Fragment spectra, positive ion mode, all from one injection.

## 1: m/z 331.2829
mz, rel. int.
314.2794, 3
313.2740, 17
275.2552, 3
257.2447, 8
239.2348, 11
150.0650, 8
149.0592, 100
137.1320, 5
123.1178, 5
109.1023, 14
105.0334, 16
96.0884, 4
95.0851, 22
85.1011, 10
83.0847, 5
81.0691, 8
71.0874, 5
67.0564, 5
Ion formula C19H39O4+; adduct and structure open. This scan alone may not settle the call. RT 7.8 min.

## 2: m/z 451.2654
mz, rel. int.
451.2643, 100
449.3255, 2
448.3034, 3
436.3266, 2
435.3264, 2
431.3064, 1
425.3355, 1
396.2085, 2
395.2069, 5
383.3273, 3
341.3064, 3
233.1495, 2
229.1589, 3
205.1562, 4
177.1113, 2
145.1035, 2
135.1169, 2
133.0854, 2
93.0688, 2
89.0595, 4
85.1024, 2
Ion C23H40NaO7+, likely [M+Na]+ of C23H40O7; structure open. This ion alone may not settle the call. Estimated probability 0.81. RT 7.9 min.
Peaks:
- 451.2643 precursor
- 395.2069 C19H32NaO7+ loss of C4H8
- 233.1495 C13H22NaO2+
- 229.1589 C16H21O+
- 177.1113 C8H17O4+
- 135.1169 C10H15+
- 133.0854 C6H13O3+
- 89.0595 C4H9O2+
- 85.1024 C6H13+

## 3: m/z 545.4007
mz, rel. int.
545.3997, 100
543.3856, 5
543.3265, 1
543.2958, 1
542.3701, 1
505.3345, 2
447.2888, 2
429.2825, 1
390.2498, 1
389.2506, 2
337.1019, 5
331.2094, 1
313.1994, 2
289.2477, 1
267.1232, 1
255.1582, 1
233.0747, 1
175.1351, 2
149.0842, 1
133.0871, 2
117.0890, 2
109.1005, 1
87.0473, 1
Tentative composition C28H58NaO8+. This ion alone may not settle the call. RT 7.9 min.

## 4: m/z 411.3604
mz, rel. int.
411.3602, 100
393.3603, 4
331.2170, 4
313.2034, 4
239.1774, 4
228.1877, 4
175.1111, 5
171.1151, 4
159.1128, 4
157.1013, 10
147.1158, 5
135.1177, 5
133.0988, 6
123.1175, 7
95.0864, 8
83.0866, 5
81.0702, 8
Tentative composition C29H47O+. Likely class: Steroids and steroid derivatives. Estimated probability 0.83. RT 8.0 min.
Candidates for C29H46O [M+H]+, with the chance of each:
- 13% CCC(CCC(C)C1CCC2C3CC(=O)C4=CC=CCC4(C)C3CCC12C)C(C)C
- 10% CC(=CCC(C)C1CC1C)C1CCC2C3CC=C4CC(O)CCC4(C)C3CCC12C
- 8% CC=C(CCC(C)C1CCC2C3CC=C4CC(=O)CCC4(C)C3CCC12C)C(C)C
- 6% CC1=CC2CCC3(C)C4CCC5(C)C(C(C)CCCC(C)C)CCC5C4CC23C1=O
- 63% something else
Peaks:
- 411.3602 precursor
- 239.1774 C18H23+
- 175.1111 C12H15O+
- 171.1151 C13H15+
- 157.1013 C12H13+
- 147.1158 C11H15+
- 135.1177 C10H15+
- 123.1175 C9H15+
- 95.0864 C7H11+
- 83.0866 C6H11+
- 81.0702 C6H9+

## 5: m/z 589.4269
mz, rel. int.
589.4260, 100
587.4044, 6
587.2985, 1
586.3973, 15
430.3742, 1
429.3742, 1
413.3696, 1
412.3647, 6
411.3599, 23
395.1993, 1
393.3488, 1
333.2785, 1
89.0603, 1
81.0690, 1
Tentative composition C30H62NaO9+. This ion alone may not settle the call. RT 8.1 min.

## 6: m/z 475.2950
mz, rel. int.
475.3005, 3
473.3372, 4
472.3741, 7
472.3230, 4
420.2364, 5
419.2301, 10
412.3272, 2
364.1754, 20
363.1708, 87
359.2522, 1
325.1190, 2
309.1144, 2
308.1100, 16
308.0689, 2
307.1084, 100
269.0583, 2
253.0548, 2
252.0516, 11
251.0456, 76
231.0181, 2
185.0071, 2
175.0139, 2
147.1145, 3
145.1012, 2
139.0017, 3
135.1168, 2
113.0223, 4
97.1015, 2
Tentatively bis(2,4-ditert-butylphenyl) hydrogen phosphate, CC(C)(C)c1ccc(OP(=O)(O)Oc2ccc(C(C)(C)C)cc2C(C)(C)C)c(C(C)(C)C)c1 (C28H43O4P, [M+H]+). Likely class: Organic phosphoric acids and derivatives. Estimated probability 0.56. RT 8.1 min.
Candidates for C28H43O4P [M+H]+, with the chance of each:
- 56% bis(2,4-ditert-butylphenyl) hydrogen phosphate, CC(C)(C)c1ccc(OP(=O)(O)Oc2ccc(C(C)(C)C)cc2C(C)(C)C)c(C(C)(C)C)c1
- 44% something else
Peaks:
- 475.3005 precursor
- 419.2301 C24H36O4P+ loss of C4H8
- 363.1708 C20H28O4P+
- 307.1084 C16H20O4P+
- 251.0456 C12H12O4P+

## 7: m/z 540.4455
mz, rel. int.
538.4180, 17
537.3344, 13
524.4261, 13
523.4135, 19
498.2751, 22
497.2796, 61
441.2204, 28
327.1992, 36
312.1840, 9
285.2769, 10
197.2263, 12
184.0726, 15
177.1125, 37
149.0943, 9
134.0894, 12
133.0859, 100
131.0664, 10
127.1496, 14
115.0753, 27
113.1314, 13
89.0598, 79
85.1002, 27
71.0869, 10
Tentatively CCCCCCCCCCCCCCOCCOCCOCCOCCOCCOCCOCCO or a related isomer (C28H58O8, [M+NH4]+). Likely class: Organooxygen compounds. This scan alone may not settle the call. Estimated probability 0.53. RT 8.1 min.
Candidates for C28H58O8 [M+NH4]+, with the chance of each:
- 53% CCCCCCCCCCCCCCOCCOCCOCCOCCOCCOCCOCCO
- 47% something else
Peaks:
- 327.1992 C14H31O8+
- 285.2769 C18H37O2+
- 197.2263 C14H29+
- 149.0943 C10H13O+
- 127.1496 C9H19+
- 115.0753 C6H11O2+
- 113.1314 C8H17+
- 85.1002 C6H13+
- 71.0869 C5H11+

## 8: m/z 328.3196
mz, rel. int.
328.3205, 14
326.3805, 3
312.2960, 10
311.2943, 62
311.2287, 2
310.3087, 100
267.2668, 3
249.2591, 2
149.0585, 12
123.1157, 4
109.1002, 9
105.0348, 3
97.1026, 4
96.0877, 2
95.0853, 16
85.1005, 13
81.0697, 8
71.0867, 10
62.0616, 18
Likely NAE 18:0, CCCCCCCCCCCCCCCCCC(=O)NCCO or a close isomer (C20H41NO2, [M+H]+). Estimated probability 0.78. RT 8.2 min.
Candidates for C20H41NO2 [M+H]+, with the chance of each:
- 78% NAE 18:0, CCCCCCCCCCCCCCCCCC(=O)NCCO
- 22% something else
Peaks:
- 328.3205 precursor
- 311.2943 C20H39O2+ loss of NH3
- 310.3087 C20H40NO+ loss of H2O
- 123.1157 C9H15+
- 109.1002 C8H13+
- 95.0853 C7H11+
- 85.1005 C6H13+
- 81.0697 C6H9+
- 71.0867 C5H11+
- 62.0616 C2H8NO+

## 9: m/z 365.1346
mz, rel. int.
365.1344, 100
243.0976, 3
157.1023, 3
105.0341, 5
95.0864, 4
Ion C20H22NaO5+, likely [M+Na]+ of C20H22O5; structure open. Estimated probability 0.77. RT 8.2 min.
Candidates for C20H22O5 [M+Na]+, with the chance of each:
- 10% CC(=O)OC1(C)C(OC(=O)c2ccccc2)CCCC2=CC(=O)CC21
- 90% something else
Peaks:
- 365.1344 precursor
- 243.0976 C13H16NaO3+
- 157.1023 C12H13+
- 105.0341 C7H5O+
- 95.0864 C7H11+

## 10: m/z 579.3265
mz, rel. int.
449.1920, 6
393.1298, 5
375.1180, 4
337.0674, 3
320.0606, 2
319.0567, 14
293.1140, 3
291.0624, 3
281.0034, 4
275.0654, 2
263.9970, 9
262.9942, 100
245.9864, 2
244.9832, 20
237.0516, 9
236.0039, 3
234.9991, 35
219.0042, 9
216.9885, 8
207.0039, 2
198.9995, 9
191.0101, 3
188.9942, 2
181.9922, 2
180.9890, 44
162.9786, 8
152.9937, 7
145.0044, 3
Tentative composition C28H52O10P+. Estimated probability 0.67. RT 8.2 min.
Peaks:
- 449.1920 C20H34O9P+
- 393.1298 C16H26O9P+
- 262.9942 C8H8O8P+
- 244.9832 C8H6O7P+
- 237.0516 C8H14O6P+
- 234.9991 C7H8O7P+
- 219.0042 C7H8O6P+
- 216.9885 C7H6O6P+
- 198.9995 C4H8O7P+
- 180.9890 C4H6O6P+
- 162.9786 C4H4O5P+
- 152.9937 C3H6O5P+

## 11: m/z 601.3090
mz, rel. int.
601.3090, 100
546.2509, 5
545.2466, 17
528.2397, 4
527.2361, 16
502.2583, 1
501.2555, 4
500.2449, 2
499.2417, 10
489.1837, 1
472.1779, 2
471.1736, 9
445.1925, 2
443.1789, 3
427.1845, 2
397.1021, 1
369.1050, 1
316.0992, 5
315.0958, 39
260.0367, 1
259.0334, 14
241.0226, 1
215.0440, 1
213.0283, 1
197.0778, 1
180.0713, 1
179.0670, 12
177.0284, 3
Ion C28H51NaO10P+, likely [M+Na]+ of C28H51O10P; structure open. Estimated probability 0.85. RT 8.2 min.
Peaks:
- 601.3090 precursor
- 545.2466 C24H43NaO10P+ loss of C4H8
- 527.2361 C24H41NaO9P+ loss of C4H10O
- 471.1736 C20H33NaO9P+
- 445.1925 C19H35NaO8P+
- 443.1789 C19H33NaO8P+
- 427.1845 C19H33NaO7P+
- 179.0670 C8H12NaO3+
- 177.0284 C4H11NaO4P+

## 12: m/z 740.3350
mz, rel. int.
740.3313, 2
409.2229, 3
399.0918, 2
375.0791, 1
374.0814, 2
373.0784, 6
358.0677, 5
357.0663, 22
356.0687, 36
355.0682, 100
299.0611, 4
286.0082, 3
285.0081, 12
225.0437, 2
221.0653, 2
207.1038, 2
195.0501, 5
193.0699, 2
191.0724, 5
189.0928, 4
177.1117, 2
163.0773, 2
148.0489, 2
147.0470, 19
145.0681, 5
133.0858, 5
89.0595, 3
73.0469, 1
Reads as siloxane background ion. Estimated probability 0.95. RT 8.4 min.

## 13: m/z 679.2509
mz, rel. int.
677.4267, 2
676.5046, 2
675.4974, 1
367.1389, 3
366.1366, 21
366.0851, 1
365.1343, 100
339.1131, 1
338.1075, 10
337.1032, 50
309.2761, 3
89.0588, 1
Tentative formulas, best first: C40H39O10+, score 0.13. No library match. RT 8.5 min.

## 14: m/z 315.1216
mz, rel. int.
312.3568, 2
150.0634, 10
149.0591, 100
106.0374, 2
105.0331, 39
Likely Diethylene glycol dibenzoate, O=C(OCCOCCOC(=O)c1ccccc1)c1ccccc1 or a close isomer (C18H18O5, [M+H]+). Estimated probability 0.89. RT 8.5 min.
Candidates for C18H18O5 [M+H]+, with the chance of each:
- 42% Diethylene glycol dibenzoate, O=C(OCCOCCOC(=O)c1ccccc1)c1ccccc1
- 58% something else
Peaks:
- 149.0591 C9H9O2+
- 105.0331 C7H5O+

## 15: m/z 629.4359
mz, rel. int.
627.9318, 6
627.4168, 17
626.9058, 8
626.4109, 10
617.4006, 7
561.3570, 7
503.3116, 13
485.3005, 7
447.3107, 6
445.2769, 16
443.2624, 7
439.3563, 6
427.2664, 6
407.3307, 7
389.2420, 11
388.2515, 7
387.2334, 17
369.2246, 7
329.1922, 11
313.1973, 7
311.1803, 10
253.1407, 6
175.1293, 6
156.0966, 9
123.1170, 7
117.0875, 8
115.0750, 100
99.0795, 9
Tentative composition C36H62NaO7+. This scan alone may not settle the call. Estimated probability 0.70. RT 8.7 min.
Peaks:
- 407.3307 C27H44NaO+
- 123.1170 C9H15+
- 115.0750 C6H11O2+
- 99.0795 C6H11O+

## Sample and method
Organism or sample type: Homo sapiens
Acquired on: maXis
Preparation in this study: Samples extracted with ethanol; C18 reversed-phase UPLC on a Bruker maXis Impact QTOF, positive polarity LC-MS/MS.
Method: C18 RP-UPLC maXis Impact positive mode
Clinical group: healthy late preterm infant
Material: feces
MassIVE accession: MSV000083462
